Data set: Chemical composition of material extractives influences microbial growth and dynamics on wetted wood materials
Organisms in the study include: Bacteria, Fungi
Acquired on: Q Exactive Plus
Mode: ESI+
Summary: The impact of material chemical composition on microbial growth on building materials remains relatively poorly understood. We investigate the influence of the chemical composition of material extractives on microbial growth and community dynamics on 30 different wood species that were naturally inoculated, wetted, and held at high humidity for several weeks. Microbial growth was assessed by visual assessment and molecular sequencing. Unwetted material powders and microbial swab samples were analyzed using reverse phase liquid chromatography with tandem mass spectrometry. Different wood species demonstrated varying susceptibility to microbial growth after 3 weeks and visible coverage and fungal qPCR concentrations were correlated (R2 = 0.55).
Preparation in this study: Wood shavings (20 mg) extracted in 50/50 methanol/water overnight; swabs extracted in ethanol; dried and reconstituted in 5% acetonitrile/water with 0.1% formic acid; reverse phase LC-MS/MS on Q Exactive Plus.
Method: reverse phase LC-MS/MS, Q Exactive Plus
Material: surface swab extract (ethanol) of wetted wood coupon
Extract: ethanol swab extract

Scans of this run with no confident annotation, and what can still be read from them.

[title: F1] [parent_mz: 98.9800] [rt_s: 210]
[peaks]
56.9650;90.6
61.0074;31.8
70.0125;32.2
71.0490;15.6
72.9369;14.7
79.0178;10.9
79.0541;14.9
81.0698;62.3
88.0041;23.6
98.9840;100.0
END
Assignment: No confident match or formula.

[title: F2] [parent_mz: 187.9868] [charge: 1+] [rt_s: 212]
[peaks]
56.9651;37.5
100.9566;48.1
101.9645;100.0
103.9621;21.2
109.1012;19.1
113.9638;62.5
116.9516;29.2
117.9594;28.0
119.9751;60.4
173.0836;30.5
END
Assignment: Reads as inorganic or metal-containing ion. Estimated probability 0.80.

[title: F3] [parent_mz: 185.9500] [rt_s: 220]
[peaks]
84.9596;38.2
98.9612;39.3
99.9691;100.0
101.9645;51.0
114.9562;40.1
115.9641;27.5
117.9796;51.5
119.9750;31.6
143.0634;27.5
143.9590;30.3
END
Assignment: Reads as inorganic or metal-containing ion. Estimated probability 0.80.

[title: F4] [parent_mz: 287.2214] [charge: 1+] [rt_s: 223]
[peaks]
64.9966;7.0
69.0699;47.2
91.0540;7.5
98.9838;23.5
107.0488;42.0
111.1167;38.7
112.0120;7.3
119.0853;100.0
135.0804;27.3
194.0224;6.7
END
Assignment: Likely 2,2,4-Trimethyl-1,3-pentadienol diisobutyrate, CC(C)C(=O)OCC(C)(C)C(OC(=O)C(C)C)C(C)C or a close isomer (C16H30O4, [M+H]+). Estimated probability 0.71.
Ranked candidates for C16H30O4 [M+H]+: 2,2,4-Trimethyl-1,3-pentadienol diisobutyrate, CC(C)C(=O)OCC(C)(C)C(OC(=O)C(C)C)C(C)C 40%; something else 60%
Fragment ions: m/z 135.0804 C9H11O+; m/z 119.0853 C9H11+; m/z 111.1167 C8H15+; m/z 107.0488 C7H7O+; m/z 91.0540 C7H7+; m/z 69.0699 C5H9+

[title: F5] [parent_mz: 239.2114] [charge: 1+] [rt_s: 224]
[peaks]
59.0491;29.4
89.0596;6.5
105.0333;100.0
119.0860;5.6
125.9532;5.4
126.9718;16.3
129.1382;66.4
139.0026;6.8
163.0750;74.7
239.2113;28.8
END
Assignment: By mass alone: 129.1382 C7H17N2+, 59.0491 C3H7O+.

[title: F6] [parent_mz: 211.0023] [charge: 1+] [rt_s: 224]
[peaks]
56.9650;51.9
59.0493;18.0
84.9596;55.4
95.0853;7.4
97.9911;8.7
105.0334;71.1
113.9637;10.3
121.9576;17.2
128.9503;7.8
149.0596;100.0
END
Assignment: Ion formula probably C10H4NaO4+. This ion alone may not settle the call. Much of the strong signal is not assigned to this ion.

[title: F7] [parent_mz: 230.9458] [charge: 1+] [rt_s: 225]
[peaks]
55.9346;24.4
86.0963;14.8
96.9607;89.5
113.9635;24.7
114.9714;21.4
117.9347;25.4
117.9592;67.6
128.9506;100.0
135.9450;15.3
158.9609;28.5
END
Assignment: Reads as inorganic or metal-containing ion. Estimated probability 0.80.

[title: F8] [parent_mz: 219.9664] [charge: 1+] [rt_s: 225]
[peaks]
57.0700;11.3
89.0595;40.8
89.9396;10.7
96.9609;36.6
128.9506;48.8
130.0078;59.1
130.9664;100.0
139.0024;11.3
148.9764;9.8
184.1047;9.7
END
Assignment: Probably not a sample metabolite as such: iron adduct ion, FeC5H8O6+. Estimated probability 0.50.

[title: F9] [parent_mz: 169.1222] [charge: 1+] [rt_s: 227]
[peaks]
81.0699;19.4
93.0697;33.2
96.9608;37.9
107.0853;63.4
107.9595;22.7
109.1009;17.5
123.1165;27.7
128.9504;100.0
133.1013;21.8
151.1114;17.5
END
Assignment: C10H17O2+; most likely C10H16O2 as [M+H]+. No structure assigned. Estimated probability 0.94.
Fragment ions: m/z 151.1114 C10H15O+ (loss of H2O); m/z 133.1013 C10H13+ (loss of 2 H2O); m/z 123.1165 C9H15+ (loss of CH2O2); m/z 109.1009 C8H13+ (loss of C2H4O2); m/z 107.0853 C8H11+ (loss of C2H6O2); m/z 93.0697 C7H9+ (loss of C3H8O2); m/z 81.0699 C6H9+ (loss of C4H8O2)

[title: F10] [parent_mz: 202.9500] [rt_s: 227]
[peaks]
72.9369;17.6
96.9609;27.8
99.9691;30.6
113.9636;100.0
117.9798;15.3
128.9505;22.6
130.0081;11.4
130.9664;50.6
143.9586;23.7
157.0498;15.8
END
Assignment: Reads as inorganic or metal-containing ion. Estimated probability 0.80.

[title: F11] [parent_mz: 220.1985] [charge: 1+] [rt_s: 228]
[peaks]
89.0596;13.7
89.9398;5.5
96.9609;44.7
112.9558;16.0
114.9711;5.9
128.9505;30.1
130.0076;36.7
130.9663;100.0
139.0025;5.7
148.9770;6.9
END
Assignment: No annotation.

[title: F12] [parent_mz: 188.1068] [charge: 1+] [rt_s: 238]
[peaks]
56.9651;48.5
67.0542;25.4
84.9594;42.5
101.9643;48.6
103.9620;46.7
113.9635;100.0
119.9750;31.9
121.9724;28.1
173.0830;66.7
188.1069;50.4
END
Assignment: Unknown.

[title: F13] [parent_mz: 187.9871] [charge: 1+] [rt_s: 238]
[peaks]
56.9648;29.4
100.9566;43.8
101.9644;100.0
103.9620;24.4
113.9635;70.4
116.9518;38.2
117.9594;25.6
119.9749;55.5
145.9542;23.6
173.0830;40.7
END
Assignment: Reads as inorganic or metal-containing ion. Estimated probability 0.80.

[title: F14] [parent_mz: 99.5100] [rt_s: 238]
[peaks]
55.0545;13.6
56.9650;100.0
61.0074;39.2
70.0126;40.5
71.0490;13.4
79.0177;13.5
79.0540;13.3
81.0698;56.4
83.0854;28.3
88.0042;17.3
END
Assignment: Unassigned.

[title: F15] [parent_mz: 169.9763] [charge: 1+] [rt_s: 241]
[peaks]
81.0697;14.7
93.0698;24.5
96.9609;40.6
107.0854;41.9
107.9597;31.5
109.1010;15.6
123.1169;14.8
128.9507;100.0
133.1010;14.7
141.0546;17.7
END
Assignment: Probably not a sample metabolite as such: iron adduct ion, FeC4H6N2O2+. This scan alone may not settle the call. Estimated probability 0.95.

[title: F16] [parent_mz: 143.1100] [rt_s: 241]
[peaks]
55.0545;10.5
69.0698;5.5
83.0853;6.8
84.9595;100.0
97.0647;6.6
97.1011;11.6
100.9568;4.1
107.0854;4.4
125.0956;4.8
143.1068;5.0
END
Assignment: No annotation.

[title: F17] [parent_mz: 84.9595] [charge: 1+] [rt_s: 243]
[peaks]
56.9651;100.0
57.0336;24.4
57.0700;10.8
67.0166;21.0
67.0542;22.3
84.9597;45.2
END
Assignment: Losses from the precursor: CO to 56.9651.

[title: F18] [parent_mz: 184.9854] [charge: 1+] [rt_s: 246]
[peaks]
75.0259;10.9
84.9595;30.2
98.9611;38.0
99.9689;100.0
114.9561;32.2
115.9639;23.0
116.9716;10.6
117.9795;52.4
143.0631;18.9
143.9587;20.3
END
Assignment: Reads as inorganic or metal-containing ion. Estimated probability 0.80.

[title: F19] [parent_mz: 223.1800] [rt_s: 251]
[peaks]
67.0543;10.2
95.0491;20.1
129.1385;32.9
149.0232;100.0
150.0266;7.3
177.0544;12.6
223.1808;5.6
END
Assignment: Composition C13H23N2O+; not identified further. This scan alone may not settle the call. Much of the strong signal is not assigned to this ion.

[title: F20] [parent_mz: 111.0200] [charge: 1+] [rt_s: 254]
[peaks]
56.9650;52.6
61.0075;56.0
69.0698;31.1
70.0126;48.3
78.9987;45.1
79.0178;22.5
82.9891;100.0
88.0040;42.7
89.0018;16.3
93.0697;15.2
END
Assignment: Losses from the precursor: C2H4 to 82.9891.

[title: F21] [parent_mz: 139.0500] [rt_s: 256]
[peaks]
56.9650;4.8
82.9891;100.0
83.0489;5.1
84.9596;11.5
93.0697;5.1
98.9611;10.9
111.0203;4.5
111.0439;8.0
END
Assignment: Ion formula probably C6H7N2O2+. The call may need more than this one scan. Much of the strong signal is not assigned to this ion.

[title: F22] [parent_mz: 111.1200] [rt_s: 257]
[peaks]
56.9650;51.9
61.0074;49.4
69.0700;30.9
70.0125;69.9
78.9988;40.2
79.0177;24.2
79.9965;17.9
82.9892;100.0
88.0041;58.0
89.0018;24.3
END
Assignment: No confident match or formula.

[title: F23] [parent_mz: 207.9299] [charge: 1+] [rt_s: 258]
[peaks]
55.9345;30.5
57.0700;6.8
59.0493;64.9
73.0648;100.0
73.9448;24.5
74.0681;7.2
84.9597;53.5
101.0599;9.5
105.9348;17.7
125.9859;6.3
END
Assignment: No confident match or formula.

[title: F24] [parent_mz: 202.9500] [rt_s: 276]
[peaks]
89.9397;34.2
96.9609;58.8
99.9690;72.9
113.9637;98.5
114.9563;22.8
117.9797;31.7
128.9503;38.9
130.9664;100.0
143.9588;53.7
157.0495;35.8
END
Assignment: Reads as inorganic or metal-containing ion. Estimated probability 0.80.

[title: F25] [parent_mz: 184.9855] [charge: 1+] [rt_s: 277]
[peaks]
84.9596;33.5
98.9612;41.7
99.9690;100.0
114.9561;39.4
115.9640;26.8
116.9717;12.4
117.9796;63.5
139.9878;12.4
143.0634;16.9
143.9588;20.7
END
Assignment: Reads as inorganic or metal-containing ion. Estimated probability 0.80.

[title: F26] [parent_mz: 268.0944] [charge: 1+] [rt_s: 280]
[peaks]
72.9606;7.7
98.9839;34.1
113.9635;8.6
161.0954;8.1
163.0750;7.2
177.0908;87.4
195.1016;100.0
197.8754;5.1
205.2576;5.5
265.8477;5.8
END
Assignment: Composition C14H15NNaO3+; not identified further. Likely class: Kavalactones. This ion alone may not settle the call. Estimated probability 0.95.
Fragment ions: m/z 177.0908 C11H13O2+ (loss of C3H2NNaO); m/z 163.0750 C10H11O2+; m/z 161.0954 C11H13O+

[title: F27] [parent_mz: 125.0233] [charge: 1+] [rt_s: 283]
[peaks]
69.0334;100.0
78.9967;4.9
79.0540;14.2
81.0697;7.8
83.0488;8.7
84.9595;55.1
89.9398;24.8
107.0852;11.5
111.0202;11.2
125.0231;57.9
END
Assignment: Composition C6H5O3+; not identified further. This scan alone may not settle the call.

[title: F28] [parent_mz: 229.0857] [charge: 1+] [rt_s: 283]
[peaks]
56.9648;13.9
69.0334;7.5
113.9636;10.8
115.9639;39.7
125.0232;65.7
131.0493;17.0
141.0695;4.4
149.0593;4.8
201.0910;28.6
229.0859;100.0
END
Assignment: Tentatively Desmethoxyyangonin, COc1cc(C=Cc2ccccc2)oc(=O)c1 or a related isomer (C14H12O3, [M+H]+). Estimated probability 0.51.
Ranked candidates for C14H12O3 [M+H]+: Desmethoxyyangonin, COc1cc(C=Cc2ccccc2)oc(=O)c1 46%; something else 54%
Fragment ions: m/z 229.0859 C14H13O3+ precursor; m/z 201.0910 C13H13O2+ (loss of CO); m/z 149.0593 C9H9O2+ (loss of C5H4O); m/z 141.0695 C11H9+ (loss of C3H4O3); m/z 131.0493 C9H7O+ (loss of C5H6O2); m/z 125.0232 C6H5O3+; m/z 69.0334 C4H5O+

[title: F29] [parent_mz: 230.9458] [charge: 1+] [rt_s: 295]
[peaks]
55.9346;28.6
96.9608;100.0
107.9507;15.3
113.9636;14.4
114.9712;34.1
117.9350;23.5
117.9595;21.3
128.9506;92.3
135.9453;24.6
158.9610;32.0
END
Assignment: Reads as inorganic or metal-containing ion. Estimated probability 0.80.

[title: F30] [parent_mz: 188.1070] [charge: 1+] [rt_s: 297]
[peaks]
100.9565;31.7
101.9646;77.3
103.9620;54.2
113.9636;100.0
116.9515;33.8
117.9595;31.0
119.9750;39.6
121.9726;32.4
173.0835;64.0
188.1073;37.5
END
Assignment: Unassigned.
